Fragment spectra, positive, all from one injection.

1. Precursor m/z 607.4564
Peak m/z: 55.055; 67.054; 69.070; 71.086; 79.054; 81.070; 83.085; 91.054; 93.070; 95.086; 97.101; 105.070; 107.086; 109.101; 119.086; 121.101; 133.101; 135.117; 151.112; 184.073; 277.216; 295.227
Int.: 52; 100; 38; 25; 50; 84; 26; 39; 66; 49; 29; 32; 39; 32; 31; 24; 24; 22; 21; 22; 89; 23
Small ions: 151.112 C10H15O+, 135.117 C10H15+, 133.101 C10H13+, 121.101 C9H13+, 119.086 C9H11+, 109.101 C8H13+, 107.086 C8H11+, 105.070 C8H9+, 97.101 C7H13+, 95.086 C7H11+, 93.070 C7H9+, 91.054 C7H7+, 83.085 C6H11+, 81.070 C6H9+, 79.054 C6H7+, 71.086 C5H11+, 69.070 C5H9+, 67.054 C5H7+, 55.055 C4H7+. Commonly read as 91.054 (benzyl or tropylium), though other structures fit. No formula scored well. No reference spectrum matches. Observed at 3.0 min.

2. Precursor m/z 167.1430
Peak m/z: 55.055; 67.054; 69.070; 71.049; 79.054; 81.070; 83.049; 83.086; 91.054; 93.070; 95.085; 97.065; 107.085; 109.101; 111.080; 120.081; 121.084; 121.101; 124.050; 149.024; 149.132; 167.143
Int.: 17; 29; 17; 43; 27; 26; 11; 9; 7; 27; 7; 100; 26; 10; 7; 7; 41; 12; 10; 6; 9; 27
Ion C11H19O+, likely [M+H]+ of C11H18O; structure open. Estimated probability 0.75. Observed at 3.1 min.
Possible structures for C11H18O [M+H]+ (probability): undeca-1,3,5-trien-1-ol, CCCCCC=CC=CC=CO: 18%; undec-1-yn-5-one, C#CCCC(=O)CCCCCC: 8%; undeca-3,5-dien-2-one, CCCCCC=CC=CC(C)=O: 8%; none of these: 66%
Fragment ions: 55.055 C4H7+ (C7H12O lost); 67.054 C5H7+ (C6H12O lost); 69.070 C5H9+ (C6H10O lost); 71.049 C4H7O+ (C7H12 lost); 79.054 C6H7+ (C5H12O lost); 81.070 C6H9+ (C5H10O lost); 83.049 C5H7O+ (C6H12 lost); 83.086 C6H11+ (C5H8O lost); 91.054 C7H7+ (C4H12O lost); 93.070 C7H9+ (C4H10O lost); 95.085 C7H11+ (C4H8O lost); 97.065 C6H9O+ (C5H10 lost); 107.085 C8H11+ (C3H8O lost); 109.101 C8H13+ (C3H6O lost); 111.080 C7H11O+ (C4H8 lost); 121.101 C9H13+ (C2H6O lost); 149.132 C11H17+ (H2O lost); 167.143 precursor

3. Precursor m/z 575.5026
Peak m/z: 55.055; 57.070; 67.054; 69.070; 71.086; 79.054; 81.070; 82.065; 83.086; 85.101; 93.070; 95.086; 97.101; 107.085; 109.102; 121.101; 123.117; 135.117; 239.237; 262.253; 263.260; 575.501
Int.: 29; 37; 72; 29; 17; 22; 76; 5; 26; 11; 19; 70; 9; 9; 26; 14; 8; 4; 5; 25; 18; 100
Tentative composition C37H67O4+. The call may need more than this one scan. Estimated probability 0.62. Observed at 4.7 min.
Fragment ions: 55.055 C4H7+; 57.070 C4H9+; 67.054 C5H7+; 69.070 C5H9+; 71.086 C5H11+; 79.054 C6H7+; 81.070 C6H9+; 83.086 C6H11+; 85.101 C6H13+; 93.070 C7H9+; 95.086 C7H11+; 97.101 C7H13+; 107.085 C8H11+; 109.102 C8H13+; 121.101 C9H13+; 123.117 C9H15+; 135.117 C10H15+; 239.237 C16H31O+; 575.501 precursor

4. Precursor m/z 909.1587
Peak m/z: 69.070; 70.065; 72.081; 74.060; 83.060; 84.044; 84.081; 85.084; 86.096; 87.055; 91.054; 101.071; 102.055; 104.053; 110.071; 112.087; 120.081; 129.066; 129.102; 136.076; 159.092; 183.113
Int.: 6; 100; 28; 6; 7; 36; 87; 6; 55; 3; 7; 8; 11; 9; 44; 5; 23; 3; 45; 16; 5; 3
Small ions: 136.076 C8H10NO+, 129.102 C6H13N2O+, 120.081 C8H10N+, 112.087 C5H10N3+, 110.071 C5H8N3+, 102.055 C4H8NO2+, 101.071 C4H9N2O+, 91.054 C7H7+, 86.096 C5H12N+, 84.081 C5H10N+, 84.044 C4H6NO+, 83.060 C4H7N2+, 74.060 C3H8NO+, 72.081 C4H10N+, 70.065 C4H8N+, 69.070 C5H9+. Commonly read as 136.076 (tyrosine immonium), 120.081 (phenylalanine immonium), 110.071 (histidine immonium), though other structures fit. No formula scored well. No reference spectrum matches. Observed at 6.1 min.

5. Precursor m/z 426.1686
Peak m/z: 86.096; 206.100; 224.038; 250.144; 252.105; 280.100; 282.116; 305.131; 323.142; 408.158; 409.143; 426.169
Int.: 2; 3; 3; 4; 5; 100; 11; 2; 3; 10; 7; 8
Tentative composition C19H28N3O6S+. Estimated probability 0.58. Observed at 2.7 min.
Possible structures for C19H27N3O6S [M+H]+ (probability): NC(CCC(=O)NC(CSCCCc1ccccc1)C(=O)NCC(=O)O)C(=O)O: 18%; none of these: 82%
Fragment ions: 250.144 C14H20NO3+ (C5H8N2O3S lost); 252.105 C13H18NO2S+ (C6H10N2O4 lost); 280.100 C14H18NO3S+ (C5H10N2O3 lost); 282.116 C14H20NO3S+ (C5H8N2O3 lost); 408.158 C19H26N3O5S+ (H2O lost); 409.143 C19H25N2O6S+ (NH3 lost); 426.169 precursor

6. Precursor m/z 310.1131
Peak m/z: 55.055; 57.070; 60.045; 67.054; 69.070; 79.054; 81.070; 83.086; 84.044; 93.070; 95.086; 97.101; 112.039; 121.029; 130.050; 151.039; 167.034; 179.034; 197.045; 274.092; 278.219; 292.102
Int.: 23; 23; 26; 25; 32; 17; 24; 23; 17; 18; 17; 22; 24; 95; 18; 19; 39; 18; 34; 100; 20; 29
[M+H]+ of C11H19NO9; a weak lead is N-acetylneuraminate, CC(=O)NC1C(O)CC(O)(C(=O)O)OC1C(O)C(O)CO or something close to it. Class: Organooxygen compounds. Estimated probability 0.64. Observed at 3.5 min.
Possible structures for C11H19NO9 [M+H]+ (probability): N-acetylneuraminate, CC(=O)NC1C(O)CC(O)(C(=O)O)OC1C(O)C(O)CO: 38%; Aceneuramic acid, CC(=O)NC(C(O)CC(=O)C(=O)O)C(O)C(O)C(O)CO: 21%; CC(=O)NC1C(O)CC(O)(C(=O)O)OC(CO)C(O)C1O: 6%; CC(=O)NC(C(O)C(O)CO)C1OC(O)(C(=O)O)CC1O: 5%; CC(=O)NC1C(O)CC(O)(C(=O)O)OC(C(O)CO)C1O: 5%; none of these: 25%
Fragment ions: 55.055 C4H7+; 57.070 C4H9+; 60.045 C2H6NO+; 67.054 C5H7+; 69.070 C5H9+; 79.054 C6H7+; 81.070 C6H9+; 83.086 C6H11+; 84.044 C4H6NO+; 93.070 C7H9+; 95.086 C7H11+; 97.101 C7H13+; 112.039 C5H6NO2+ (C6H14O7 lost); 121.029 C7H5O2+ (C4H15NO7 lost); 130.050 C5H8NO3+ (C6H12O6 lost); 151.039 C8H7O3+ (C3H13NO6 lost); 167.034 C8H7O4+ (C3H13NO5 lost); 179.034 C9H7O4+ (C2H13NO5 lost); 197.045 C9H9O5+ (C2H11NO4 lost); 274.092 C11H16NO7+ (2 H2O lost); 292.102 C11H18NO8+ (H2O lost)

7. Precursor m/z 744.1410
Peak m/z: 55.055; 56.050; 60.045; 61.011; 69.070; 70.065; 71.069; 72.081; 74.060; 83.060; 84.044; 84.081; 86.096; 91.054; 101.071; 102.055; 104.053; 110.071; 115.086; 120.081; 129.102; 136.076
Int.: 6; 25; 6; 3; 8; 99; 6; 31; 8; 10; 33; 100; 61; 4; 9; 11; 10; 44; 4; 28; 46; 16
Small ions: 136.076 C8H10NO+, 129.102 C6H13N2O+, 120.081 C8H10N+, 110.071 C5H8N3+, 102.055 C4H8NO2+, 101.071 C4H9N2O+, 86.096 C5H12N+, 84.081 C5H10N+, 84.044 C4H6NO+, 83.060 C4H7N2+, 74.060 C3H8NO+, 72.081 C4H10N+, 70.065 C4H8N+, 69.070 C5H9+, 60.045 C2H6NO+, 56.050 C3H6N+, 55.055 C4H7+. Commonly read as 136.076 (tyrosine immonium), 120.081 (phenylalanine immonium), 110.071 (histidine immonium), though other structures fit. No formula scored well. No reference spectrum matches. Observed at 6.1 min.

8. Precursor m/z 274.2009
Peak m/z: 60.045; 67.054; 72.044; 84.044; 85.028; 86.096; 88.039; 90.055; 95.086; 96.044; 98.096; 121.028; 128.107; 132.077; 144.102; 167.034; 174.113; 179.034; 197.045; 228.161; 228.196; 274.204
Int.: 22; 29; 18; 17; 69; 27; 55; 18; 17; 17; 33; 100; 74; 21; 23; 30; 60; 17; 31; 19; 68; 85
Losses from the precursor: CH2O2 to 228.196. Small ions: 174.113 C8H16NO3+, 144.102 C7H14NO2+, 128.107 C7H14NO+, 98.096 C6H12N+, 95.086 C7H11+, 90.055 C3H8NO2+, 88.039 C3H6NO2+, 86.096 C5H12N+, 85.028 C4H5O2+, 84.044 C4H6NO+, 72.044 C3H6NO+, 67.054 C5H7+, 60.045 C2H6NO+. Commonly read as 86.096 (leucine or isoleucine immonium), 84.044 (glutamate or glutamine fragment), though other structures fit. No formula scored well. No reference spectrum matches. Observed at 2.6 min.

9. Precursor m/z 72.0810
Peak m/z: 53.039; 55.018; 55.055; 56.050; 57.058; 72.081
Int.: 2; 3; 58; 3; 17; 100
The ion is C4H10N+. May be an in-source fragment. Estimated probability 1.00. Observed at 2.5 min.
Fragment ions: 55.055 C4H7+ (NH3 lost); 56.050 C3H6N+ (CH4 lost); 72.081 precursor

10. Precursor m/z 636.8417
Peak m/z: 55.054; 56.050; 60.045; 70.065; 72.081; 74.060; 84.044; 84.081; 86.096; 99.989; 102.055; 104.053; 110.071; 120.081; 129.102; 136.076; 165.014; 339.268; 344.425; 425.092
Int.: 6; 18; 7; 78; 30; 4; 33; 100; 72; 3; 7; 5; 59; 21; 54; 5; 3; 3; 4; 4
Small ions: 136.076 C8H10NO+, 129.102 C6H13N2O+, 120.081 C8H10N+, 110.071 C5H8N3+, 102.055 C4H8NO2+, 86.096 C5H12N+, 84.081 C5H10N+, 84.044 C4H6NO+, 72.081 C4H10N+, 70.065 C4H8N+, 60.045 C2H6NO+, 56.050 C3H6N+, 55.054 C4H7+. Commonly read as 120.081 (phenylalanine immonium), 110.071 (histidine immonium), 86.096 (leucine or isoleucine immonium), though other structures fit. No formula scored well. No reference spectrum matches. Observed at 6.2 min.

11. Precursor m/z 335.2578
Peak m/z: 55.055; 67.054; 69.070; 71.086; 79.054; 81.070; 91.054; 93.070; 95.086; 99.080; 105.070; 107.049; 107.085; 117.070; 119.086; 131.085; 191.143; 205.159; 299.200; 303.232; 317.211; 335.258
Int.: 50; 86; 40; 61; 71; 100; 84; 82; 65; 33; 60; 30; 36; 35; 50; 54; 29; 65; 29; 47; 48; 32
A weak lead: MG 18:3, C21H36O4, [M+H-H2O]+. Estimated probability 0.55. Observed at 3.3 min.
Fragment ions: 55.055 C4H7+; 67.054 C5H7+; 69.070 C5H9+; 71.086 C5H11+; 79.054 C6H7+; 81.070 C6H9+; 91.054 C7H7+; 93.070 C7H9+; 95.086 C7H11+; 99.080 C6H11O+; 105.070 C8H9+; 107.049 C7H7O+; 107.085 C8H11+; 117.070 C9H9+; 119.086 C9H11+; 131.085 C10H11+; 191.143 C13H19O+ (C8H16O2 lost); 205.159 C14H21O+ (C7H14O2 lost); 303.232 C20H31O2+ (CH4O lost); 335.258 precursor

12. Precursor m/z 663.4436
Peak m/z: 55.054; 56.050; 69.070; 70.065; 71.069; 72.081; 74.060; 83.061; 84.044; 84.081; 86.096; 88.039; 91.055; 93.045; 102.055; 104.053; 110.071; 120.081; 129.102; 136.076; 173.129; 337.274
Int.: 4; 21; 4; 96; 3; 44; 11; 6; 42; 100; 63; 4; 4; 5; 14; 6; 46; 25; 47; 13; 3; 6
Small ions: 136.076 C8H10NO+, 129.102 C6H13N2O+, 120.081 C8H10N+, 110.071 C5H8N3+, 102.055 C4H8NO2+, 86.096 C5H12N+, 84.081 C5H10N+, 84.044 C4H6NO+, 83.061 C4H7N2+, 74.060 C3H8NO+, 72.081 C4H10N+, 70.065 C4H8N+, 56.050 C3H6N+. Commonly read as 120.081 (phenylalanine immonium), 110.071 (histidine immonium), 86.096 (leucine or isoleucine immonium), though other structures fit. Ranked ion formulas (unconfirmed): C34H59N6O7+ (97% of fragment height). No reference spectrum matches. Observed at 6.1 min.

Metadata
Species: Mus musculus
Instrument: Q Exactive
Study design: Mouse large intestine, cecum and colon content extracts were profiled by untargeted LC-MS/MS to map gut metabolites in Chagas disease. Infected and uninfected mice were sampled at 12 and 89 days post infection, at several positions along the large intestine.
This injection: setting: 2.5 cm from anus; time: 89 days post infection; material: large intestine tissue; treatment: uninfected control; health: healthy; method: reverse phase C8, positive ESI, Q Exactive Plus, ddMS2
Title: Mice GIMap Large-Intestine Positive
MassIVE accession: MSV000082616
